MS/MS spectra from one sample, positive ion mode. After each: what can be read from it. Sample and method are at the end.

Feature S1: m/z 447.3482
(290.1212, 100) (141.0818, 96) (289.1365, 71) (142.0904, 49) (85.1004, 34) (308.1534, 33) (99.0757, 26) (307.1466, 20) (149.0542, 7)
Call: Ion formula probably C28H47O4+. This scan alone may not settle the call. Some main peaks are unassigned, so the spectrum may be mixed. Eluted at 17.9 min.

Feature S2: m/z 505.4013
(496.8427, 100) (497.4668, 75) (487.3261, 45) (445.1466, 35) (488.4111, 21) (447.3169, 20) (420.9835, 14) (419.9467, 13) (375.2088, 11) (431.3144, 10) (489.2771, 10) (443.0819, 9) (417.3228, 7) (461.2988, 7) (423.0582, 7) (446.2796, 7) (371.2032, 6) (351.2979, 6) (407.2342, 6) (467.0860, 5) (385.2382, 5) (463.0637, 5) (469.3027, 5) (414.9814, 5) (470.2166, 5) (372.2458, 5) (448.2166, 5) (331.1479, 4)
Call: Ion formula probably C30H53N2O4+. This scan alone may not settle the call. Some main peaks are unassigned, so the spectrum may be mixed. Eluted at 18.4 min.

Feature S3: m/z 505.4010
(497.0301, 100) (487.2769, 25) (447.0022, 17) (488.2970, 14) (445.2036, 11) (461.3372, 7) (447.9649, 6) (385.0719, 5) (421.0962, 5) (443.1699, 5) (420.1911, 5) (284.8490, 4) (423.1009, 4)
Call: Ion formula probably C30H53N2O4+. This scan alone may not settle the call. Some main peaks are unassigned, so the spectrum may be mixed. Eluted at 17.3 min.

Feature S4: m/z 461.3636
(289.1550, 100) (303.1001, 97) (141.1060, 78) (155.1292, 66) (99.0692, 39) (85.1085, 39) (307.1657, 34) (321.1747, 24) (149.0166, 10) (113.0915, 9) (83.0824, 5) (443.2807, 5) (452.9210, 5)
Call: Ion formula probably C29H49O4+. This scan alone may not settle the call. Some main peaks are unassigned, so the spectrum may be mixed. Eluted at 17.1 min.

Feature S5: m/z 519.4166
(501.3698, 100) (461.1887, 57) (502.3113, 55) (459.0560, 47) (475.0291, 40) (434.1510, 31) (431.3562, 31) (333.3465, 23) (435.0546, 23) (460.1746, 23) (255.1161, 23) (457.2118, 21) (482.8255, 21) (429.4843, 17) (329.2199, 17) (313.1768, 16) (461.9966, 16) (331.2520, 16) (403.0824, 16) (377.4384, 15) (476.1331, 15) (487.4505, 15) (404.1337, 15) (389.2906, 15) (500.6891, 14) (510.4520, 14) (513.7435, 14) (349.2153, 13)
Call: Ion formula probably C31H55N2O4+. This scan alone may not settle the call. Eluted at 17.0 min.

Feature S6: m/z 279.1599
(149.0239, 100)(C8H5O3+) (279.1582, 5)(precursor)
Call: C16H23O4+; most likely C16H22O4 as [M+H]+. No structure assigned. Likely class: Benzene and substituted derivatives. Eluted at 17.9 min.
Ranked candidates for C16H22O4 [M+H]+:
  Dibutyl phthalate, CCCCOC(=O)c1ccccc1C(=O)OCCCC, p=0.26
  Octyl hydrogen phthalate, CCCCCCCCOC(=O)c1ccccc1C(=O)O, p=0.06
  Diisobutyl phthalate, CC(C)COC(=O)c1ccccc1C(=O)OCC(C)C, p=0.06
  none of these, p=0.62

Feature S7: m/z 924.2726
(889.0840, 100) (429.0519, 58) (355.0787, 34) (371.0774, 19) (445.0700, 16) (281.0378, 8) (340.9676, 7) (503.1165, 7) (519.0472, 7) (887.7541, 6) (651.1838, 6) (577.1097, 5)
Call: Reads as siloxane background ion. This scan alone may not settle the call. Eluted at 17.5 min.

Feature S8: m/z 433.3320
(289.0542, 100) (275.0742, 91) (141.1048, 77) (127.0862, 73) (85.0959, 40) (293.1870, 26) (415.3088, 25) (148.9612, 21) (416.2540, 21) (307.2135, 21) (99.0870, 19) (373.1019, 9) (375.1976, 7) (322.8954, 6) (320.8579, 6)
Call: Ion formula probably C27H45O4+. This scan alone may not settle the call. Some main peaks are unassigned, so the spectrum may be mixed. Eluted at 17.8 min.

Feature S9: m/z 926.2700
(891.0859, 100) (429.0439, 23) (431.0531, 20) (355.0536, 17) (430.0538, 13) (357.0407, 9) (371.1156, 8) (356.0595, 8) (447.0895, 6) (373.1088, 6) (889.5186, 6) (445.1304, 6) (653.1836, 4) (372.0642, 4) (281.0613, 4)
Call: Reads as siloxane background ion. This scan alone may not settle the call. Eluted at 17.5 min.

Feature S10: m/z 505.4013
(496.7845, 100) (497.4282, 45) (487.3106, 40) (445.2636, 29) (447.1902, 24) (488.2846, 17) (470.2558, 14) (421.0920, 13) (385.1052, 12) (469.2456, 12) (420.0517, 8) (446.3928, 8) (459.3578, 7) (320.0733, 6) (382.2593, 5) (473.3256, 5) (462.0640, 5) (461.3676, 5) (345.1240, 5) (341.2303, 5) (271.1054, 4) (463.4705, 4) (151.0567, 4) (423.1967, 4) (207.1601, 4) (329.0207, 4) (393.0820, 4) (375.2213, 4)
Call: Ion formula probably C30H53N2O4+. This scan alone may not settle the call. Some main peaks are unassigned, so the spectrum may be mixed. Eluted at 17.9 min.

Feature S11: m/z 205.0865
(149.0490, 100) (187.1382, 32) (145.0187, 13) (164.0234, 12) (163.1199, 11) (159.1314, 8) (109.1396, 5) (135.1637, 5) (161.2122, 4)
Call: Ion formula probably C12H13O3+. This scan alone may not settle the call. Some main peaks are unassigned, so the spectrum may be mixed. Eluted at 17.8 min.

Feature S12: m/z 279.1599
(149.0238, 100)(C8H5O3+) (279.1587, 6)(precursor)
Call: C16H23O4+; most likely C16H22O4 as [M+H]+. No structure assigned. Likely class: Benzene and substituted derivatives. Eluted at 17.0 min.
Ranked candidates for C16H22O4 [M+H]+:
  Diisobutyl phthalate, CC(C)COC(=O)c1ccccc1C(=O)OCC(C)C, p=0.26
  Octyl hydrogen phthalate, CCCCCCCCOC(=O)c1ccccc1C(=O)O, p=0.06
  Dibutyl phthalate, CCCCOC(=O)c1ccccc1C(=O)OCCCC, p=0.06
  none of these, p=0.62

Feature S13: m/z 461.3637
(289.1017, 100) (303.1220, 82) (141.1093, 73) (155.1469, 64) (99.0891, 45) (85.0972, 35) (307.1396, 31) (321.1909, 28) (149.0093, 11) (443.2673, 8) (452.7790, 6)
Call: Ion formula C29H49O4+; adduct and structure open. This scan alone may not settle the call. Some main peaks are unassigned, so the spectrum may be mixed. Eluted at 18.0 min.

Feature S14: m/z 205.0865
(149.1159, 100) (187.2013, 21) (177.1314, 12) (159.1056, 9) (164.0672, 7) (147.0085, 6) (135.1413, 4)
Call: Ion formula probably C12H13O3+. This scan alone may not settle the call. Some main peaks are unassigned, so the spectrum may be mixed. Eluted at 18.2 min.

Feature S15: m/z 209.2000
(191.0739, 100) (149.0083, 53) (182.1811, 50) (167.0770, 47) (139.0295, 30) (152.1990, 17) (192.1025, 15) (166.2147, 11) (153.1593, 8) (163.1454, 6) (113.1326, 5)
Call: Ion formula probably C13H25N2+. This scan alone may not settle the call. Some main peaks are unassigned, so the spectrum may be mixed. Eluted at 17.0 min.

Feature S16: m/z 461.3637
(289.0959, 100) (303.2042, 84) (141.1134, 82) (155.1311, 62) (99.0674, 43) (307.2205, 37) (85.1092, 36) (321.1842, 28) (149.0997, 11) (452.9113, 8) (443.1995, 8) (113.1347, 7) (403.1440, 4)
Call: Ion formula C29H49O4+; adduct and structure open. This scan alone may not settle the call. Some main peaks are unassigned, so the spectrum may be mixed. Eluted at 17.6 min.

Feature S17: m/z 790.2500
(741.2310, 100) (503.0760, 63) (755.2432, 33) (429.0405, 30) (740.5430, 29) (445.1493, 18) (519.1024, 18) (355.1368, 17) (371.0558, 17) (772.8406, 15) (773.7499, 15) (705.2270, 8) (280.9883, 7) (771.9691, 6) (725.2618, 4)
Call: Reads as siloxane background ion. This scan alone may not settle the call. Eluted at 17.1 min.

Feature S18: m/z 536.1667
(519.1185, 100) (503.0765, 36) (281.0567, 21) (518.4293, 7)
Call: Reads as siloxane background ion. This scan alone may not settle the call. Eluted at 18.6 min.

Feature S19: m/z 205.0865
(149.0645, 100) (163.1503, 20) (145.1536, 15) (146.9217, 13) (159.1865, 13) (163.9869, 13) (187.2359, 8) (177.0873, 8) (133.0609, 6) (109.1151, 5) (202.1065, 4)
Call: Ion formula probably C12H13O3+. This scan alone may not settle the call. Some main peaks are unassigned, so the spectrum may be mixed. Eluted at 17.3 min.

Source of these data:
Mass spectrometer: LTQ Velos ETD
This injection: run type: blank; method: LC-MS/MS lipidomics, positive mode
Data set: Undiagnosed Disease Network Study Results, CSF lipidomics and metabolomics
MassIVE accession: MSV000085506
